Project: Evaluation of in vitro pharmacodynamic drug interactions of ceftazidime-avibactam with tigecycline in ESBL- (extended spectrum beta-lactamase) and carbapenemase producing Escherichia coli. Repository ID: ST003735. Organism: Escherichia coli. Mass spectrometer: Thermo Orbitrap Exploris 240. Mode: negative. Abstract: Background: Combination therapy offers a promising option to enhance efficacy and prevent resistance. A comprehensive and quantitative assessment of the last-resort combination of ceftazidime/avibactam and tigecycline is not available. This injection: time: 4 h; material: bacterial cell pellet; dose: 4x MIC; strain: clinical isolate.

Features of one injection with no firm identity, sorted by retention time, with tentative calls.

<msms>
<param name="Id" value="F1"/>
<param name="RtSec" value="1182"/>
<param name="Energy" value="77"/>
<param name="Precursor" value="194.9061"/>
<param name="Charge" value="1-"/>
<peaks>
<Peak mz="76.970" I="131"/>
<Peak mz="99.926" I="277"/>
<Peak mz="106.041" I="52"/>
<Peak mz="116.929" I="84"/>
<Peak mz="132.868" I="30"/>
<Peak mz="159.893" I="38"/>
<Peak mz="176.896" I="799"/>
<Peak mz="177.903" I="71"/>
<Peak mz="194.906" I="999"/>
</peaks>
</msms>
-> Reads as inorganic or metal-containing ion.

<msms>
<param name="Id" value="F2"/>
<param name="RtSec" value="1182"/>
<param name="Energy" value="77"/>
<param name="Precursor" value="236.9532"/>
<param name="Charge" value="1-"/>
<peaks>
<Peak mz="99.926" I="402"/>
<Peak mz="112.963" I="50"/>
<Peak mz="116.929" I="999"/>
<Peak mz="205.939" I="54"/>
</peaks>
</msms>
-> Reads as inorganic or metal-containing ion.

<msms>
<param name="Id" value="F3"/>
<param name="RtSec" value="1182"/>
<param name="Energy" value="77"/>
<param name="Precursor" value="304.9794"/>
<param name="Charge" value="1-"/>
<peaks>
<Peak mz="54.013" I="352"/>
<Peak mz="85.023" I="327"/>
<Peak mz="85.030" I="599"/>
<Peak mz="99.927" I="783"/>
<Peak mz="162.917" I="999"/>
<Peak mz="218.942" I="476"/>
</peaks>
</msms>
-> Reads as inorganic or metal-containing ion.

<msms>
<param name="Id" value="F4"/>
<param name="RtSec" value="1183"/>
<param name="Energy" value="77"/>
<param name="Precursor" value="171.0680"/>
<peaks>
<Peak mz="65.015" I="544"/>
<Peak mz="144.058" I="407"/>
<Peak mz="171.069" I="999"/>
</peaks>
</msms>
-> Ion C9H7N4-, likely [M-H]- of C9H8N4; structure open. The spectrum may be mixed.
Peak formulas, by exact mass: 65.015 C3HN2- (C6H6N2 lost); 171.069 C9H7N4- (precursor)

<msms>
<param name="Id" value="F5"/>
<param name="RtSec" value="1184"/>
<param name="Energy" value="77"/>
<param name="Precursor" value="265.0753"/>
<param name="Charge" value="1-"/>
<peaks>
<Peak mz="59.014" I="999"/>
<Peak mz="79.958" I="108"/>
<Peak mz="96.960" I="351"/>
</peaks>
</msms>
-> Ion C10H17O6S-, likely [M-H]- of C10H18O6S; structure open. A better scan would help confirm this.
Peak formulas, by exact mass: 59.014 C2H3O2-; 96.960 HO4S- (C10H16O2 lost)

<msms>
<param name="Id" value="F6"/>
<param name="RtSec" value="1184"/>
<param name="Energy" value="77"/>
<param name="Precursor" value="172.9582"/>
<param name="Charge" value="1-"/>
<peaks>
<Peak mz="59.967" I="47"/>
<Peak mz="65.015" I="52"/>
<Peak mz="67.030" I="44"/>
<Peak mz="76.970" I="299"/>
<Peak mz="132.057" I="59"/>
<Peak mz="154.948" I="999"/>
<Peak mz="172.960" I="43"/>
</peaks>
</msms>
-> Reads as inorganic or metal-containing ion. A better scan would help confirm this.

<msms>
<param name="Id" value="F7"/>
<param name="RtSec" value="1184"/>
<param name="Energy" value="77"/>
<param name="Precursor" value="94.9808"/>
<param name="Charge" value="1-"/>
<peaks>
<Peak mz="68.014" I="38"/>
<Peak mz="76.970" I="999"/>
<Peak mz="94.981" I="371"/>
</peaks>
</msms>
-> Tentative composition CH3O3S-.
Candidates for CH4O3S [M-H]-, with the chance of each: 0.08 C=S(=O)(O)O; 0.05 Methanesulfonic acid, CS(=O)(=O)O; 0.87 other
Peak formulas, by exact mass: 76.970 CHO2S- (H2O lost); 94.981 CH3O3S- (precursor)

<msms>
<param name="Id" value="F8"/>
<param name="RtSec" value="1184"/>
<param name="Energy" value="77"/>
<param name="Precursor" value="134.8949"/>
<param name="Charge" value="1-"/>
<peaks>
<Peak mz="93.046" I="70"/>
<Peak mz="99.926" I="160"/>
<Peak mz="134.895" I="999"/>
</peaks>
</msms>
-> Reads as inorganic or metal-containing ion. A better scan would help confirm this. The spectrum may be mixed.
